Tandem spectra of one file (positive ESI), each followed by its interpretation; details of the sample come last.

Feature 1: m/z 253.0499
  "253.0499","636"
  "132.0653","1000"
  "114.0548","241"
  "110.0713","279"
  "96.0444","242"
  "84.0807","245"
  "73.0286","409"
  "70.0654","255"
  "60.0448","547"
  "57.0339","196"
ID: Low-mass fragments fit 132.0653 C5H10NO3+, 114.0548 C5H8NO2+, 110.0713 C5H8N3+, 96.0444 C5H6NO+, 84.0807 C5H10N+, 73.0286 C3H5O2+, 70.0654 C4H8N+, 60.0448 C2H6NO+, 57.0339 C3H5O+. Possible markers: 110.0713 (histidine immonium), 84.0807 (lysine or pipecolate immonium), 70.0654 (proline immonium). No confident formula. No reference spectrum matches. Retention 38 s.

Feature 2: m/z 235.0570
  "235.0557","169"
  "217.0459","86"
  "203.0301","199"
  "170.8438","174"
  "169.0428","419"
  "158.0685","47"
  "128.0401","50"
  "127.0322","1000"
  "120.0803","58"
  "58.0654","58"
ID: Mass differences fit CH4O to 203.0301. Tentative formulas, best first: C8H15N2O2S2+ (78% of fragment height). The first would be C8H14N2O2S2 as [M+H]+. Assuming C8H15N2O2S2+: fragments: 217.0459 C8H13N2OS2+, 203.0301 C7H11N2OS2+, 169.0428 C7H9N2OS+, 127.0322 C5H7N2S+, 120.0803 C8H10N+, 58.0654 C3H8N+. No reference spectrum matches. Retention 59 s.

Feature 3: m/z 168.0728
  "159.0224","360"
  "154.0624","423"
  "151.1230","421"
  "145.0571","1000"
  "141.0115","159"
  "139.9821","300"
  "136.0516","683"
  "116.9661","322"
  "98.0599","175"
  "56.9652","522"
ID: Low-mass fragments fit 98.0599 C5H8NO+. No confident formula. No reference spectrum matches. Retention 83 s.

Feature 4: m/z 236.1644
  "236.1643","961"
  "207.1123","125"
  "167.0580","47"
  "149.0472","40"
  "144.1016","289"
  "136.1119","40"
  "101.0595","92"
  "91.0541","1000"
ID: C14H22NO2+; most likely C14H22NO2 as [M]+. No structure assigned. Retention 65 s.
Peak assignments: 91.0541 C7H7+ loss of C7H15NO2; 101.0595 C5H9O2+ loss of C9H13N; 136.1119 C9H14N+ loss of C5H8O2; 144.1016 C7H14NO2+ loss of C7H8; 236.1643 precursor
Structure candidates for C14H22NO2 [M]+, most likely first: C[N+](C)(CCCCC(=O)O)Cc1ccccc1 (in silico) (0.17); other (0.83)

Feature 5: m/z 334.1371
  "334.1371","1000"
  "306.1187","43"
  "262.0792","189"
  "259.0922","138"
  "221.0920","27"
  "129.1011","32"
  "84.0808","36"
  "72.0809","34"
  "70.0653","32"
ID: Ion formula probably C14H21N3NaO5+. Retention 68 s.
Peak assignments: 70.0653 C4H8N+; 72.0809 C4H10N+; 84.0808 C5H10N+; 129.1011 C6H13N2O+; 221.0920 C11H13N2O3+ loss of C3H8NNaO2; 259.0922 C11H14N3NaO3+•; 262.0792 C10H13N3NaO4+ loss of C4H8O; 306.1187 C13H19N2NaO5+•; 334.1371 precursor

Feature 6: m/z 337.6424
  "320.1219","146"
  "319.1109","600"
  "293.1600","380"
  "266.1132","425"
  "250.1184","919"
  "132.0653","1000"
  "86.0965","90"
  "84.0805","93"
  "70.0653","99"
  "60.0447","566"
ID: Low-mass fragments fit 132.0653 C5H10NO3+, 86.0965 C5H12N+, 84.0805 C5H10N+, 70.0653 C4H8N+, 60.0447 C2H6NO+. No confident formula. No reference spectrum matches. Retention 37 s.

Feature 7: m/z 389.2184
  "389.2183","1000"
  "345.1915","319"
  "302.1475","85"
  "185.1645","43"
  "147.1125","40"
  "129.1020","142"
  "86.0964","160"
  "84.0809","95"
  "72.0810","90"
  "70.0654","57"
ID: Ion formula probably C20H29N4O4+. Another ion of the same compound would help confirm this. Retention 35 s.
Peak assignments: 70.0654 C4H8N+; 72.0810 C4H10N+; 84.0809 C5H10N+; 86.0964 C5H12N+; 129.1020 C6H13N2O+; 147.1125 C6H15N2O2+; 185.1645 C10H21N2O+; 345.1915 C18H25N4O3+ loss of C2H4O; 389.2183 precursor

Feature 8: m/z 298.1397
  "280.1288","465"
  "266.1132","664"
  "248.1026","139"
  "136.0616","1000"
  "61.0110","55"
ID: Mass differences fit H2O to 280.1288, CH4O to 266.1132. Low-mass fragments fit 136.0616 C5H6N5+. Possible markers: 136.0616 (protonated adenine). No confident formula. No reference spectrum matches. Retention 65 s.

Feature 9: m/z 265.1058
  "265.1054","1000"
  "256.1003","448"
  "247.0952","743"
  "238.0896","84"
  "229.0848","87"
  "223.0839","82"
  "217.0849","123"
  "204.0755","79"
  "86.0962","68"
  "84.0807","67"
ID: Ion formula probably C13H14N4NaO+. Another ion of the same compound would help confirm this. Retention 64 s.
Peak assignments: 84.0807 C5H10N+ loss of C8H4N3NaO; 223.0839 C12H12N2NaO+ loss of CH2N2; 247.0952 C13H12N4Na+ loss of H2O; 265.1054 precursor

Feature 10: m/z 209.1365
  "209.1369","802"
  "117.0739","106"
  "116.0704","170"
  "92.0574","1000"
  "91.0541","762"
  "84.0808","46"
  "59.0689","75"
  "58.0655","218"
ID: C12H18NO2+; most likely C12H18NO2 as [M]+. No structure assigned. The selected precursor is its M+1 isotope peak. Retention 37 s.

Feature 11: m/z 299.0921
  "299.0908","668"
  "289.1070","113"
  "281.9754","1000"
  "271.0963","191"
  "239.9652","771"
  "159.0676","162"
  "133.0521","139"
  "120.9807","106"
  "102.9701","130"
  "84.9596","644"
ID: Mass differences fit CO to 271.0963. No confident formula. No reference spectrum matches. Retention 85 s.

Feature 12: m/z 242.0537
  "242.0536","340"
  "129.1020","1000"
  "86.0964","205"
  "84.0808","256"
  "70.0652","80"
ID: Composition C10H9N3NaO3+; not identified further. Another ion of the same compound would help confirm this. Much of the strong signal is not assigned to this ion. Retention 122 s.

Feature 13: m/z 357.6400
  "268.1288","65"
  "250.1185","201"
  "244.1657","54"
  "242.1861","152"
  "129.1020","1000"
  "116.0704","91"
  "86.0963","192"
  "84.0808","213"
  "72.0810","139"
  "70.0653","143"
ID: Low-mass fragments fit 129.1020 C6H13N2O+, 116.0704 C5H10NO2+, 86.0963 C5H12N+, 84.0808 C5H10N+, 72.0810 C4H10N+, 70.0653 C4H8N+. Possible markers: 86.0963 (leucine or isoleucine immonium), 84.0808 (lysine or pipecolate immonium). No confident formula. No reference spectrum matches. Retention 120 s.

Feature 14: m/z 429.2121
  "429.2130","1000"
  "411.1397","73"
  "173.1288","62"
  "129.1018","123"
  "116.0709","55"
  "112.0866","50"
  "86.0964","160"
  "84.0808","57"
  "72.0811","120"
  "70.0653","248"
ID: Low-mass fragments fit 173.1288 C8H17N2O2+, 129.1018 C6H13N2O+, 116.0709 C5H10NO2+, 112.0866 C5H10N3+, 86.0964 C5H12N+, 84.0808 C5H10N+, 72.0811 C4H10N+, 70.0653 C4H8N+. Possible markers: 86.0964 (leucine or isoleucine immonium), 84.0808 (lysine or pipecolate immonium), 70.0653 (proline immonium). No confident formula. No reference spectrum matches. Retention 120 s.

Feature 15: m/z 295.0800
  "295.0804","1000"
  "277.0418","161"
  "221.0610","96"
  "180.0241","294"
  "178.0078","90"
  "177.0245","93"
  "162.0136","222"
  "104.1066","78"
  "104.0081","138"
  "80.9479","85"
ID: Composition C10H16KN4O4+; not identified further. Another ion of the same compound would help confirm this. Retention 20 s.

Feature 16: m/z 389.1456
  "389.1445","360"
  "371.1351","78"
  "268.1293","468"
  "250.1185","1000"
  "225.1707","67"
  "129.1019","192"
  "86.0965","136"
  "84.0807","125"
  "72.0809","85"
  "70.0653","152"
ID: Ion formula probably C18H21N4O6+. Retention 117 s.
Peak assignments: 70.0653 C4H8N+; 72.0809 C4H10N+; 84.0807 C5H10N+; 86.0965 C5H12N+; 129.1019 C6H13N2O+; 250.1185 C12H16N3O3+ loss of C6H5NO3; 268.1293 C12H18N3O4+ loss of C6H3NO2; 371.1351 C18H19N4O5+ loss of H2O; 389.1445 precursor

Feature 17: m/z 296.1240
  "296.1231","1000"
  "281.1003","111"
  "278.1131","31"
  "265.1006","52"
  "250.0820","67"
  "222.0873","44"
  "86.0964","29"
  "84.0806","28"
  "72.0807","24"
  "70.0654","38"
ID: Ion formula probably C13H18N3O5+. A better scan would help confirm this. Retention 90 s.
Peak assignments: 70.0654 C4H8N+; 72.0807 C4H10N+; 84.0806 C5H10N+; 86.0964 C5H12N+; 222.0873 C10H12N3O3+ loss of C3H6O2; 250.0820 C11H12N3O4+ loss of C2H6O; 278.1131 C13H16N3O4+ loss of H2O; 281.1003 C12H15N3O5+•; 296.1231 precursor

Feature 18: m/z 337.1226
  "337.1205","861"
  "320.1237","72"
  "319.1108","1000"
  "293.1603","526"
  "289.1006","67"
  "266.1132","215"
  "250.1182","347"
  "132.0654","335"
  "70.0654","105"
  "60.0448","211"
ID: Low-mass fragments fit 132.0654 C5H10NO3+, 70.0654 C4H8N+, 60.0448 C2H6NO+. No confident formula. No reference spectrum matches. Retention 35 s.

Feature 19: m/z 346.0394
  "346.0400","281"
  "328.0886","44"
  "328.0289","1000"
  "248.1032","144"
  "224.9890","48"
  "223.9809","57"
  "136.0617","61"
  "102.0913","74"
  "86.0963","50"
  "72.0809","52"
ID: Mass differences fit H2O to 328.0289. Low-mass fragments fit 136.0617 C5H6N5+, 102.0913 C5H12NO+, 86.0963 C5H12N+, 72.0809 C4H10N+. No confident formula. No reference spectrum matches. Retention 51 s.

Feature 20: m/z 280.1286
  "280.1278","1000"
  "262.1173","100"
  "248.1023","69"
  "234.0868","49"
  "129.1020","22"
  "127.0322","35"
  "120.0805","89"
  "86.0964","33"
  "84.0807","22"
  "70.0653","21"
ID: C13H18N3O4+; most likely C13H17N3O4 as [M+H]+. No structure assigned. Retention 32 s.
Peak assignments: 70.0653 C4H8N+; 84.0807 C5H10N+ loss of C8H8N2O4; 86.0964 C5H12N+ loss of C8H6N2O4; 120.0805 C8H10N+ loss of C5H8N2O4; 129.1020 C6H13N2O+ loss of C7H5NO3; 234.0868 C11H12N3O3+ loss of C2H6O; 248.1023 C12H14N3O3+ loss of CH4O; 262.1173 C13H16N3O3+ loss of H2O; 280.1278 precursor

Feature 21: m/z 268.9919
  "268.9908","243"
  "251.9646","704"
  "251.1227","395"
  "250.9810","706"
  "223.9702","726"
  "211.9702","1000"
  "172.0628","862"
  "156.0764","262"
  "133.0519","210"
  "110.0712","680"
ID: Ion formula probably C10H10BrN2O2+. Retention 71 s.
Peak assignments: 133.0519 C8H7NO+•; 172.0628 C10H8N2O+•; 211.9702 C8H7BrNO+ loss of C2H3NO; 223.9702 C9H7BrNO+ loss of CH3NO; 250.9810 C10H8BrN2O+ loss of H2O; 251.9646 C10H7BrNO2+ loss of NH3; 268.9908 precursor

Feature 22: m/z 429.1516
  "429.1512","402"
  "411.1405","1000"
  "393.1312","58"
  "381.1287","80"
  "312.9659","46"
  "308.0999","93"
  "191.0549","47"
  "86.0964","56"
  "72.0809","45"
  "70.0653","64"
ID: Mass differences fit H2O to 411.1405. Low-mass fragments fit 86.0964 C5H12N+, 70.0653 C4H8N+. No confident formula. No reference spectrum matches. Retention 48 s.

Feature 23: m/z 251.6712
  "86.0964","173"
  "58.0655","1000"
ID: No confident formula. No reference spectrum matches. Retention 111 s.

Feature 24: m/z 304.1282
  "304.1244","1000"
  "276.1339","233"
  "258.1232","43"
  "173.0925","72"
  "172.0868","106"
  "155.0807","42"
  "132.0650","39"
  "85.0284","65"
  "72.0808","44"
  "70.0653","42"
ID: Mass differences fit CO to 276.1339, CH2O2 to 258.1232, C5H8O4 to 172.0868. Low-mass fragments fit 172.0868 C10H10N3+, 132.0650 C5H10NO3+, 85.0284 C4H5O2+, 72.0808 C4H10N+, 70.0653 C4H8N+. Possible markers: 70.0653 (proline immonium). No confident formula. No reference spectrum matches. Retention 62 s.

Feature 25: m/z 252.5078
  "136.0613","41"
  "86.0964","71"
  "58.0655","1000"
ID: No confident formula. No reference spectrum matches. Retention 96 s.

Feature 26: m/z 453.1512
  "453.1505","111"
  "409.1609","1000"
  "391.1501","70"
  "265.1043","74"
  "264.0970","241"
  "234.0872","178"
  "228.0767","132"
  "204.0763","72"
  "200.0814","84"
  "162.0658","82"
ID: Mass differences fit CO2 to 409.1609. No confident formula. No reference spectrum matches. Retention 63 s.

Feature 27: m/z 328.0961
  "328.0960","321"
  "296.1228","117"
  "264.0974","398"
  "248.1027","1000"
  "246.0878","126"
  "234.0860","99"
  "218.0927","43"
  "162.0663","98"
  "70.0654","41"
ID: Tentative formulas, best first: C13H18N3O5S+ (84% of fragment height). The first would be C13H17N3O5S as [M+H]+. Assuming C13H18N3O5S+: fragment formulas: 296.1228 C13H18N3O5+, 264.0974 C12H14N3O4+, 248.1027 C12H14N3O3+, 246.0878 C12H12N3O3+, 218.0927 C11H12N3O2+, 162.0663 C8H8N3O+, 70.0654 C4H8N+. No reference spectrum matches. Retention 46 s.

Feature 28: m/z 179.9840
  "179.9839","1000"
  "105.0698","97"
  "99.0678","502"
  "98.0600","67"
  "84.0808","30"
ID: No confident formula. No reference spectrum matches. Retention 59 s.

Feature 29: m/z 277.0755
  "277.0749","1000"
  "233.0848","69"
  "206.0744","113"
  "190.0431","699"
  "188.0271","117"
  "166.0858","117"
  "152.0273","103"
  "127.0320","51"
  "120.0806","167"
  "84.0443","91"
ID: C12H13N4O2S+; most likely C12H12N4O2S as [M+H]+. No structure assigned. Retention 66 s.
Peak assignments: 84.0443 C4H6NO+ loss of C8H7N3OS; 120.0806 C8H10N+ loss of C4H3N3O2S; 127.0320 C5H7N2S+ loss of C7H6N2O2; 152.0273 C6H6N3S+ loss of C6H7NO2; 188.0271 C9H6N3S+ loss of C3H7NO2; 190.0431 C9H8N3S+ loss of C3H5NO2; 206.0744 C10H12N3S+ loss of C2HNO2; 233.0848 C11H13N4S+ loss of CO2; 277.0749 precursor
Structure candidates for C12H12N4O2S [M+H]+, most likely first: O=C1OCC2CN(c3ncnc4sccc34)CCN12 (0.40); other (0.60)

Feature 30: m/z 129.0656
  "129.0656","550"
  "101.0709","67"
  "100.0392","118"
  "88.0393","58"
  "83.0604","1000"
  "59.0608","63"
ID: C5H9N2O2+; most likely C5H8N2O2 as [M+H]+. No structure assigned. Likely class: Carboxylic acids and derivatives. Retention 17 s.
Peak assignments: 59.0608 C2H7N2+ loss of C3H2O2; 83.0604 C4H7N2+ loss of CH2O2; 88.0393 C3H6NO2+ loss of C2H3N; 100.0392 C4H6NO2+ loss of CH3N; 101.0709 C4H9N2O+ loss of CO; 129.0656 precursor
Structure candidates for C5H8N2O2 [M+H]+, most likely first: 1,2,5,6-tetrahydropyrimidine-6-carboxylic acid, O=C(O)C1CC=NCN1 (0.10); 1,2,3,6-tetrahydropyrazine-2-carboxylic acid, O=C(O)C1CN=CCN1 (0.08); other (0.82)

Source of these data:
Source given for the study: environmental samples
Acquired on: Q Exactive
Method: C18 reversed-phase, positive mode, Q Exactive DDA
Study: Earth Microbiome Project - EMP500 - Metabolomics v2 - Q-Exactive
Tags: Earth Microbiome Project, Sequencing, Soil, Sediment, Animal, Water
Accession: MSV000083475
